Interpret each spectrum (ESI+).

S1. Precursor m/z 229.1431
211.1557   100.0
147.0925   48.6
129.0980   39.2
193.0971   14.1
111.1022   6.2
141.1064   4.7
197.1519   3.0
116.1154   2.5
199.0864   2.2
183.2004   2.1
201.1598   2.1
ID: Best ion formula, uncertain: C12H21O4+. This scan alone may not settle the call. Some main peaks are unassigned, so the spectrum may be mixed. Retention 8.7 min.

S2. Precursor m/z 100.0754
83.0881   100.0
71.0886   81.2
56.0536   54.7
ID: Best ion formula, uncertain: C5H10NO+. Some main peaks are unassigned, so the spectrum may be mixed. Retention 8.7 min.

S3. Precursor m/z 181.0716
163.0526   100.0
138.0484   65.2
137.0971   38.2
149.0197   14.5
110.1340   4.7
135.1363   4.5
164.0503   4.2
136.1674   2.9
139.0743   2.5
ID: Best ion formula, uncertain: C7H9N4O2+. This scan alone may not settle the call. Some main peaks are unassigned, so the spectrum may be mixed. Retention 8.7 min.

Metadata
Sample origin: Homo sapiens
Instrument: LTQ Orbitrap Velos (Thermo Scientific)
Run details: material: maternal plasma
Project: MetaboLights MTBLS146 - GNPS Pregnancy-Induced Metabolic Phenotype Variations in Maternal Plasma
